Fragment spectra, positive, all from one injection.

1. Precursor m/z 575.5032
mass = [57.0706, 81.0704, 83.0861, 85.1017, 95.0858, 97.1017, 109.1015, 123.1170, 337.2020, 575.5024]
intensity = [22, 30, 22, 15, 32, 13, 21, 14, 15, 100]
C37H67O4+; most likely C37H68O5 as [M+H-H2O]+. No structure assigned. Confidence 0.90. Eluted at 7.1 min.
Peak assignments: 57.0706 C4H9+; 81.0704 C6H9+; 83.0861 C6H11+; 85.1017 C6H13+; 95.0858 C7H11+; 97.1017 C7H13+; 109.1015 C8H13+; 123.1170 C9H15+; 575.5024 C37H67O4+ precursor

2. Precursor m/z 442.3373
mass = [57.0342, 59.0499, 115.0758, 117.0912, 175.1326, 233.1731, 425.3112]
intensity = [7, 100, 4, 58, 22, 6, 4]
Likely PPG (7), CC(O)COC(C)COC(C)COC(C)COC(C)COC(C)COC(C)CO (C21H44O8, [M+NH4]+). Likely class: Organooxygen compounds. Confidence 0.86. Eluted at 6.2 min.
Peak assignments: 57.0342 C3H5O+; 59.0499 C3H7O+; 115.0758 C6H11O2+; 117.0912 C6H13O2+; 175.1326 C9H19O3+; 425.3112 C21H45O8+ (loss of NH3)
Structure candidates for C21H44O8 [M+NH4]+, most likely first: PPG (7), CC(O)COC(C)COC(C)COC(C)COC(C)COC(C)COC(C)CO (0.86); CC(O)COCC(C)OCC(C)OCC(C)OCC(C)OCC(C)OCC(C)O (0.03); none of these (0.11)

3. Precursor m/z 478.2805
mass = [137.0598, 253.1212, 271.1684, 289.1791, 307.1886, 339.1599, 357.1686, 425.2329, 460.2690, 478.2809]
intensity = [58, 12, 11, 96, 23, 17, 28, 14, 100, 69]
Ion formula probably C26H40NO7+. Confidence 0.59. Eluted at 4.9 min.
Peak assignments: 137.0598 C8H9O2+; 253.1212 C17H17O2+; 271.1684 C18H23O2+; 289.1791 C18H25O3+; 425.2329 C26H33O5+ (loss of 2 H2O + NH3); 460.2690 C26H38NO6+ (loss of H2O); 478.2809 C26H40NO7+ precursor

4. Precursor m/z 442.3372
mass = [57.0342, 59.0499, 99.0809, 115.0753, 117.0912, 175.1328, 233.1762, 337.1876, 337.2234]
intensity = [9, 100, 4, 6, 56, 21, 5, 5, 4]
Likely PPG (7), CC(O)COC(C)COC(C)COC(C)COC(C)COC(C)COC(C)CO (C21H44O8, [M+NH4]+). Likely class: Organooxygen compounds. Confidence 0.86. Eluted at 6.2 min.
Peak assignments: 57.0342 C3H5O+; 59.0499 C3H7O+; 99.0809 C6H11O+; 115.0753 C6H11O2+; 117.0912 C6H13O2+; 175.1328 C9H19O3+; 233.1762 C12H25O4+
Structure candidates for C21H44O8 [M+NH4]+, most likely first: PPG (7), CC(O)COC(C)COC(C)COC(C)COC(C)COC(C)COC(C)CO (0.86); CC(O)COCC(C)OCC(C)OCC(C)OCC(C)OCC(C)OCC(C)O (0.03); none of these (0.11)

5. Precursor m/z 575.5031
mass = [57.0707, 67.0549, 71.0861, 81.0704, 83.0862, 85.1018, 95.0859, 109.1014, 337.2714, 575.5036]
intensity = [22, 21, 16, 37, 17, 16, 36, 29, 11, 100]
C37H67O4+; most likely C37H68O5 as [M+H-H2O]+. No structure assigned. Confidence 0.80. Eluted at 7.1 min.
Peak assignments: 57.0707 C4H9+; 67.0549 C5H7+; 71.0861 C5H11+; 81.0704 C6H9+; 83.0862 C6H11+; 85.1018 C6H13+; 95.0859 C7H11+; 109.1014 C8H13+; 575.5036 C37H67O4+ precursor

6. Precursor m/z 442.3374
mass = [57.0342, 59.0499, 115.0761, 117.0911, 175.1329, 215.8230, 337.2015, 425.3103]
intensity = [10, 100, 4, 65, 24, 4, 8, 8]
Likely PPG (7), CC(O)COC(C)COC(C)COC(C)COC(C)COC(C)COC(C)CO (C21H44O8, [M+NH4]+). Confidence 0.85. Eluted at 6.2 min.
Peak assignments: 57.0342 C3H5O+; 59.0499 C3H7O+; 115.0761 C6H11O2+; 117.0911 C6H13O2+; 175.1329 C9H19O3+; 425.3103 C21H45O8+ (loss of NH3)
Structure candidates for C21H44O8 [M+NH4]+, most likely first: PPG (7), CC(O)COC(C)COC(C)COC(C)COC(C)COC(C)COC(C)CO (0.85); CC(O)COCC(C)OCC(C)OCC(C)OCC(C)OCC(C)OCC(C)O (0.03); none of these (0.12)

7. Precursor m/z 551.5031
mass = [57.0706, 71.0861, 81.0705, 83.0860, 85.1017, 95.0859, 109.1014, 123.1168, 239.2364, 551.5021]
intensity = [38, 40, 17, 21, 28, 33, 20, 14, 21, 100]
Ion formula probably C35H67O4+. Eluted at 7.4 min.
Peak assignments: 57.0706 C4H9+; 71.0861 C5H11+; 81.0705 C6H9+; 83.0860 C6H11+; 85.1017 C6H13+; 95.0859 C7H11+; 109.1014 C8H13+; 123.1168 C9H15+; 239.2364 C16H31O+; 551.5021 C35H67O4+ precursor

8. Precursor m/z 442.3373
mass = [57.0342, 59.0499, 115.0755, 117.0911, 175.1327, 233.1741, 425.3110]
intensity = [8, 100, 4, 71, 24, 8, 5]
Likely PPG (7), CC(O)COC(C)COC(C)COC(C)COC(C)COC(C)COC(C)CO (C21H44O8, [M+NH4]+). Confidence 0.86. Eluted at 6.2 min.
Peak assignments: 57.0342 C3H5O+; 59.0499 C3H7O+; 115.0755 C6H11O2+; 117.0911 C6H13O2+; 175.1327 C9H19O3+; 233.1741 C12H25O4+; 425.3110 C21H45O8+ (loss of NH3)
Structure candidates for C21H44O8 [M+NH4]+, most likely first: PPG (7), CC(O)COC(C)COC(C)COC(C)COC(C)COC(C)COC(C)CO (0.86); CC(O)COCC(C)OCC(C)OCC(C)OCC(C)OCC(C)OCC(C)O (0.03); none of these (0.11)

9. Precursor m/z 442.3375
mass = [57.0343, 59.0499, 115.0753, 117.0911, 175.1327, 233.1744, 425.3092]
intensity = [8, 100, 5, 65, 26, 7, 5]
Likely PPG (7), CC(O)COC(C)COC(C)COC(C)COC(C)COC(C)COC(C)CO (C21H44O8, [M+NH4]+). Likely class: Organooxygen compounds. Confidence 0.86. Eluted at 6.2 min.
Peak assignments: 57.0343 C3H5O+; 59.0499 C3H7O+; 115.0753 C6H11O2+; 117.0911 C6H13O2+; 175.1327 C9H19O3+; 233.1744 C12H25O4+; 425.3092 C21H45O8+ (loss of NH3)
Structure candidates for C21H44O8 [M+NH4]+, most likely first: PPG (7), CC(O)COC(C)COC(C)COC(C)COC(C)COC(C)COC(C)CO (0.86); CC(O)COCC(C)OCC(C)OCC(C)OCC(C)OCC(C)OCC(C)O (0.03); none of these (0.11)

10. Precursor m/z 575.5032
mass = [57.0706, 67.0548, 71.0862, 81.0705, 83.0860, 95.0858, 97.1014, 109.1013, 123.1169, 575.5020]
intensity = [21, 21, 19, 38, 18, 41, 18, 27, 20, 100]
C37H67O4+; most likely C37H68O5 as [M+H-H2O]+. No structure assigned. Confidence 0.88. Eluted at 7.2 min.
Peak assignments: 57.0706 C4H9+; 67.0548 C5H7+; 71.0862 C5H11+; 81.0705 C6H9+; 83.0860 C6H11+; 95.0858 C7H11+; 97.1014 C7H13+; 109.1013 C8H13+; 123.1169 C9H15+; 575.5020 C37H67O4+ precursor

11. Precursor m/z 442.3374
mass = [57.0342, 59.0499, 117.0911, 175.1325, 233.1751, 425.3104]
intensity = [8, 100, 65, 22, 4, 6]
Likely PPG (7), CC(O)COC(C)COC(C)COC(C)COC(C)COC(C)COC(C)CO (C21H44O8, [M+NH4]+). Confidence 0.86. Eluted at 6.1 min.
Peak assignments: 57.0342 C3H5O+; 59.0499 C3H7O+; 117.0911 C6H13O2+; 175.1325 C9H19O3+; 233.1751 C12H25O4+; 425.3104 C21H45O8+ (loss of NH3)
Structure candidates for C21H44O8 [M+NH4]+, most likely first: PPG (7), CC(O)COC(C)COC(C)COC(C)COC(C)COC(C)COC(C)CO (0.86); CC(O)COCC(C)OCC(C)OCC(C)OCC(C)OCC(C)OCC(C)O (0.03); none of these (0.11)

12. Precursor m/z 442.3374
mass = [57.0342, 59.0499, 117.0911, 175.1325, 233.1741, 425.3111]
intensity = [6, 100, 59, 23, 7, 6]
Likely PPG (7), CC(O)COC(C)COC(C)COC(C)COC(C)COC(C)COC(C)CO (C21H44O8, [M+NH4]+). Confidence 0.86. Eluted at 6.2 min.
Peak assignments: 57.0342 C3H5O+; 59.0499 C3H7O+; 117.0911 C6H13O2+; 175.1325 C9H19O3+; 233.1741 C12H25O4+; 425.3111 C21H45O8+ (loss of NH3)
Structure candidates for C21H44O8 [M+NH4]+, most likely first: PPG (7), CC(O)COC(C)COC(C)COC(C)COC(C)COC(C)COC(C)CO (0.86); CC(O)COCC(C)OCC(C)OCC(C)OCC(C)OCC(C)OCC(C)O (0.03); none of these (0.11)

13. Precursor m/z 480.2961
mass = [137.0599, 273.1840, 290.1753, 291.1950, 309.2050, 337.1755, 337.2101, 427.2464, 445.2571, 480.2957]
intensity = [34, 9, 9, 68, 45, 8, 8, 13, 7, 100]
Ion formula probably C26H42NO7+. Another ion of the same compound would help confirm this. Confidence 0.65. Eluted at 5.0 min.
Peak assignments: 137.0599 C8H9O2+; 273.1840 C18H25O2+; 290.1753 C17H24NO3+; 291.1950 C18H27O3+; 309.2050 C18H29O4+; 427.2464 C26H35O5+ (loss of 2 H2O + NH3); 445.2571 C26H37O6+ (loss of H2O + NH3); 480.2957 C26H42NO7+ precursor

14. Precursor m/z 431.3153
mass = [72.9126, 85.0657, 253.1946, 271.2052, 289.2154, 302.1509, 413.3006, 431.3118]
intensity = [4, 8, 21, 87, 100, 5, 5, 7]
C27H43O4+; most likely C27H42O4 as [M+H]+. No structure assigned. Confidence 0.89. Eluted at 5.8 min.
Peak assignments: 85.0657 C5H9O+; 253.1946 C19H25+; 271.2052 C19H27O+; 289.2154 C19H29O2+; 431.3118 C27H43O4+ precursor
Structure candidates for C27H42O4 [M+H]+, most likely first: 1beta-Hydroxycrabbogenin, C=C1CCC2(OC1)OC1CC3C4CCC5CC(O)CC(O)C5(C)C4CCC3(C)C1C2C (0.10); CC1C2C(CC3C4CCC5CC(O)CCC5(C)C4C=CC32C)OC12CCC(C)(O)CO2 (0.03); none of these (0.87)

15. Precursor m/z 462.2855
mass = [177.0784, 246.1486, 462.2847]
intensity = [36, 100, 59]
Formula candidates: C26H40NO6+ (78% of fragment height). Top candidate: [M+H]+ of C26H39NO6. Eluted at 5.1 min.

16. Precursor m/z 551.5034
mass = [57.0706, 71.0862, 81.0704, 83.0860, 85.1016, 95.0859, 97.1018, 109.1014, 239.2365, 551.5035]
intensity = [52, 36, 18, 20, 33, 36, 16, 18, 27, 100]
Ion formula probably C35H67O4+. Eluted at 7.3 min.
Peak assignments: 57.0706 C4H9+; 71.0862 C5H11+; 81.0704 C6H9+; 83.0860 C6H11+; 85.1016 C6H13+; 95.0859 C7H11+; 97.1018 C7H13+; 109.1014 C8H13+; 239.2365 C16H31O+; 551.5035 C35H67O4+ precursor

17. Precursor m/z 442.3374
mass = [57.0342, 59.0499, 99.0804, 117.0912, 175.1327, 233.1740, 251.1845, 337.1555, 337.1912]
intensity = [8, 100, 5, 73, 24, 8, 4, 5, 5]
Likely PPG (7), CC(O)COC(C)COC(C)COC(C)COC(C)COC(C)COC(C)CO (C21H44O8, [M+NH4]+). Confidence 0.85. Eluted at 6.1 min.
Peak assignments: 57.0342 C3H5O+; 59.0499 C3H7O+; 99.0804 C6H11O+; 117.0912 C6H13O2+; 175.1327 C9H19O3+; 233.1740 C12H25O4+; 251.1845 C12H27O5+
Structure candidates for C21H44O8 [M+NH4]+, most likely first: PPG (7), CC(O)COC(C)COC(C)COC(C)COC(C)COC(C)COC(C)CO (0.85); CC(O)COCC(C)OCC(C)OCC(C)OCC(C)OCC(C)OCC(C)O (0.03); none of these (0.12)

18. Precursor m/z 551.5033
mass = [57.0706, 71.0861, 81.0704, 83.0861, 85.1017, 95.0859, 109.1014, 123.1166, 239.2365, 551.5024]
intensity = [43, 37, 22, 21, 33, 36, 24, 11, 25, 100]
Ion formula probably C35H67O4+. Eluted at 7.5 min.
Peak assignments: 57.0706 C4H9+; 71.0861 C5H11+; 81.0704 C6H9+; 83.0861 C6H11+; 85.1017 C6H13+; 95.0859 C7H11+; 109.1014 C8H13+; 123.1166 C9H15+; 239.2365 C16H31O+; 551.5024 C35H67O4+ precursor

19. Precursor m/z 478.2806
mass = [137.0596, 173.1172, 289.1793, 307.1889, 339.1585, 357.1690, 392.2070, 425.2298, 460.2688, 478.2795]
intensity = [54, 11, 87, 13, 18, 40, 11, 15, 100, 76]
Ion formula probably C26H40NO7+. Confidence 0.59. Eluted at 4.9 min.
Peak assignments: 137.0596 C8H9O2+; 173.1172 C9H17O3+; 289.1793 C18H25O3+; 392.2070 C21H30NO6+ (loss of C5H10O); 460.2688 C26H38NO6+ (loss of H2O); 478.2795 C26H40NO7+ precursor

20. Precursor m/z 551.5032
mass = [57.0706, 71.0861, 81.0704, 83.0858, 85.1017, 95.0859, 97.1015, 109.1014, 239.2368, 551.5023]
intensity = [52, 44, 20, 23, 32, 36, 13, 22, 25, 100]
Ion formula probably C35H67O4+. Eluted at 7.4 min.
Peak assignments: 57.0706 C4H9+; 71.0861 C5H11+; 81.0704 C6H9+; 83.0858 C6H11+; 85.1017 C6H13+; 95.0859 C7H11+; 97.1015 C7H13+; 109.1014 C8H13+; 239.2368 C16H31O+; 551.5023 C35H67O4+ precursor

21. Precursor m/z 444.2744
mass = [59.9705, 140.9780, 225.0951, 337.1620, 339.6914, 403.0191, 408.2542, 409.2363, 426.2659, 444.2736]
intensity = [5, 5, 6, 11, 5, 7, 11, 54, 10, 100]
Ion formula probably C26H38NO5+. Confidence 0.71. Eluted at 5.9 min.
Peak assignments: 408.2542 C26H34NO3+ (loss of 2 H2O); 409.2363 C26H33O4+ (loss of H2O + NH3); 426.2659 C26H36NO4+ (loss of H2O); 444.2736 C26H38NO5+ precursor
Structure candidates, most likely first: CC1(C)OC(=O)C=CC2(C)C1CC(O)C1(C)C2CCC2(C)C(c3ccoc3)CC(=O)C21 as [M+NH4]+ (0.09); CC1=CC2CC(C)CCC2C(C)(C(=O)c2c(O)[nH]c(CO)c2O)C1C=CC=CCC(C)O as [M+H]+ (0.03); none of these (0.88)

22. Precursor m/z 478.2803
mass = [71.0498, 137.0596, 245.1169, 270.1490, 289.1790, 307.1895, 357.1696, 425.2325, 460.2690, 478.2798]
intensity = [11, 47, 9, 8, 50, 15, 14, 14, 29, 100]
Ion formula probably C26H40NO7+. Confidence 0.59. Eluted at 4.8 min.
Peak assignments: 71.0498 C4H7O+; 137.0596 C8H9O2+; 245.1169 C15H17O3+; 270.1490 C17H20NO2+; 289.1790 C18H25O3+; 307.1895 C18H27O4+; 425.2325 C26H33O5+ (loss of 2 H2O + NH3); 460.2690 C26H38NO6+ (loss of H2O); 478.2798 C26H40NO7+ precursor

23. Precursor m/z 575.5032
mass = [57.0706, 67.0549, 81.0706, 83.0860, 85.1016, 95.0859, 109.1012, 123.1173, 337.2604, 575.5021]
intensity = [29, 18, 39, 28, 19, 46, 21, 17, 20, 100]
C37H67O4+; most likely C37H68O5 as [M+H-H2O]+. No structure assigned. Confidence 0.88. Eluted at 7.1 min.
Peak assignments: 57.0706 C4H9+; 67.0549 C5H7+; 81.0706 C6H9+; 83.0860 C6H11+; 85.1016 C6H13+; 95.0859 C7H11+; 109.1012 C8H13+; 123.1173 C9H15+; 575.5021 C37H67O4+ precursor

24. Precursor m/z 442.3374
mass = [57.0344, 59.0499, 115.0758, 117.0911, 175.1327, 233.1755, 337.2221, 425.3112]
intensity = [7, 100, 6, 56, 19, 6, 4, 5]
Likely PPG (7), CC(O)COC(C)COC(C)COC(C)COC(C)COC(C)COC(C)CO (C21H44O8, [M+NH4]+). Confidence 0.86. Eluted at 6.2 min.
Peak assignments: 57.0344 C3H5O+; 59.0499 C3H7O+; 115.0758 C6H11O2+; 117.0911 C6H13O2+; 175.1327 C9H19O3+; 233.1755 C12H25O4+; 425.3112 C21H45O8+ (loss of NH3)
Structure candidates for C21H44O8 [M+NH4]+, most likely first: PPG (7), CC(O)COC(C)COC(C)COC(C)COC(C)COC(C)COC(C)CO (0.86); CC(O)COCC(C)OCC(C)OCC(C)OCC(C)OCC(C)OCC(C)O (0.03); none of these (0.11)

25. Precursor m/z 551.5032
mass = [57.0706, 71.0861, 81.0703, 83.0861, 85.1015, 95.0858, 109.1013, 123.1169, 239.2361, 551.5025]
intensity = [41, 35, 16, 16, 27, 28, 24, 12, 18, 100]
Ion formula probably C35H67O4+. Eluted at 7.4 min.
Peak assignments: 57.0706 C4H9+; 71.0861 C5H11+; 81.0703 C6H9+; 83.0861 C6H11+; 85.1015 C6H13+; 95.0858 C7H11+; 109.1013 C8H13+; 123.1169 C9H15+; 239.2361 C16H31O+; 551.5025 C35H67O4+ precursor

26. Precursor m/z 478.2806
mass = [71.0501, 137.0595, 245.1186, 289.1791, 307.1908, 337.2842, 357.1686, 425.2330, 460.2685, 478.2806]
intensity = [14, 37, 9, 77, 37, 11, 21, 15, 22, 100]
Ion formula probably C26H40NO7+. Confidence 0.59. Eluted at 4.9 min.
Peak assignments: 71.0501 C4H7O+; 137.0595 C8H9O2+; 245.1186 C15H17O3+; 289.1791 C18H25O3+; 307.1908 C18H27O4+; 425.2330 C26H33O5+ (loss of 2 H2O + NH3); 460.2685 C26H38NO6+ (loss of H2O); 478.2806 C26H40NO7+ precursor

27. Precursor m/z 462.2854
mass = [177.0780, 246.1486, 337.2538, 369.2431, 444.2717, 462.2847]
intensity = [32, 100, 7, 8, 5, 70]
Formula candidates: C26H40NO6+ (72% of fragment height). Top candidate: [M+H]+ of C26H39NO6. Assuming C26H40NO6+: main product ions: 369.2431 C24H33O3+, 337.2538 C24H33O+, 246.1486 C15H20NO2+. Eluted at 5.1 min.

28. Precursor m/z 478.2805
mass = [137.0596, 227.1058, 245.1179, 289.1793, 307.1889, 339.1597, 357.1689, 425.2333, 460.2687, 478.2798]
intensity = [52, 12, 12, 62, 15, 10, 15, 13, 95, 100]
Ion formula probably C26H40NO7+. Confidence 0.59. Eluted at 4.8 min.
Peak assignments: 137.0596 C8H9O2+; 227.1058 C15H15O2+; 245.1179 C15H17O3+; 289.1793 C18H25O3+; 425.2333 C26H33O5+ (loss of 2 H2O + NH3); 460.2687 C26H38NO6+ (loss of H2O); 478.2798 C26H40NO7+ precursor

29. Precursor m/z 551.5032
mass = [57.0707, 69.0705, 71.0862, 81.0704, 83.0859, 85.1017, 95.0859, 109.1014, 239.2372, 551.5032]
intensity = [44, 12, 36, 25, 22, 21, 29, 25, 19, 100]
Ion formula probably C35H67O4+. Eluted at 7.4 min.
Peak assignments: 57.0707 C4H9+; 69.0705 C5H9+; 71.0862 C5H11+; 81.0704 C6H9+; 83.0859 C6H11+; 85.1017 C6H13+; 95.0859 C7H11+; 109.1014 C8H13+; 239.2372 C16H31O+; 551.5032 C35H67O4+ precursor

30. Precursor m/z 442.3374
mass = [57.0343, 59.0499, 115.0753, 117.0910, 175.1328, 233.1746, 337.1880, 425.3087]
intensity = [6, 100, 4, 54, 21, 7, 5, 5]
Likely PPG (7), CC(O)COC(C)COC(C)COC(C)COC(C)COC(C)COC(C)CO (C21H44O8, [M+NH4]+). Confidence 0.86. Eluted at 6.2 min.
Peak assignments: 57.0343 C3H5O+; 59.0499 C3H7O+; 115.0753 C6H11O2+; 117.0910 C6H13O2+; 175.1328 C9H19O3+; 233.1746 C12H25O4+
Structure candidates for C21H44O8 [M+NH4]+, most likely first: PPG (7), CC(O)COC(C)COC(C)COC(C)COC(C)COC(C)COC(C)CO (0.86); CC(O)COCC(C)OCC(C)OCC(C)OCC(C)OCC(C)OCC(C)O (0.03); none of these (0.11)

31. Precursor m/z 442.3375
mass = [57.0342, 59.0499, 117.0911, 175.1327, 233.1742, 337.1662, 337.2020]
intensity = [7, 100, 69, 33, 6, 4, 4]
Likely PPG (7), CC(O)COC(C)COC(C)COC(C)COC(C)COC(C)COC(C)CO (C21H44O8, [M+NH4]+). Confidence 0.86. Eluted at 6.1 min.
Peak assignments: 57.0342 C3H5O+; 59.0499 C3H7O+; 117.0911 C6H13O2+; 175.1327 C9H19O3+; 233.1742 C12H25O4+
Structure candidates for C21H44O8 [M+NH4]+, most likely first: PPG (7), CC(O)COC(C)COC(C)COC(C)COC(C)COC(C)COC(C)CO (0.86); CC(O)COCC(C)OCC(C)OCC(C)OCC(C)OCC(C)OCC(C)O (0.03); none of these (0.11)

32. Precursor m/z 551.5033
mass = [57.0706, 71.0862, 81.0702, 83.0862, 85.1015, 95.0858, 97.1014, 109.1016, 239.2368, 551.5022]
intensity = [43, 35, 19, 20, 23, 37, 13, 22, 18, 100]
Ion formula probably C35H67O4+. Eluted at 7.3 min.
Peak assignments: 57.0706 C4H9+; 71.0862 C5H11+; 81.0702 C6H9+; 83.0862 C6H11+; 85.1015 C6H13+; 95.0858 C7H11+; 97.1014 C7H13+; 109.1016 C8H13+; 239.2368 C16H31O+; 551.5022 C35H67O4+ precursor

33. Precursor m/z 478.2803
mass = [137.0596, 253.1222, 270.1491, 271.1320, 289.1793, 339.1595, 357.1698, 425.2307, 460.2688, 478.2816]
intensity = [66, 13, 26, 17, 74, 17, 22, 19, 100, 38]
Ion formula probably C26H40NO7+. Confidence 0.59. Eluted at 4.9 min.
Peak assignments: 137.0596 C8H9O2+; 253.1222 C17H17O2+; 270.1491 C17H20NO2+; 271.1320 C17H19O3+; 289.1793 C18H25O3+; 425.2307 C26H33O5+ (loss of 2 H2O + NH3); 460.2688 C26H38NO6+ (loss of H2O); 478.2816 C26H40NO7+ precursor

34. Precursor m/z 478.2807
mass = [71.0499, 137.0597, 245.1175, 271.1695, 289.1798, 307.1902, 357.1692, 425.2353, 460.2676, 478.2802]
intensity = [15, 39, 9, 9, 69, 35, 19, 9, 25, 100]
Ion formula probably C26H40NO7+. Confidence 0.59. Eluted at 4.9 min.
Peak assignments: 71.0499 C4H7O+; 137.0597 C8H9O2+; 245.1175 C15H17O3+; 271.1695 C18H23O2+; 289.1798 C18H25O3+; 307.1902 C18H27O4+; 460.2676 C26H38NO6+ (loss of H2O); 478.2802 C26H40NO7+ precursor

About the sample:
Organism: Aloiampelos ciliaris
Instrument: Orbitrap Fusion
Setting: botanical garden, adult live plants
Material: flower
Data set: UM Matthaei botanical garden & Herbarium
Keywords: Plant peptides
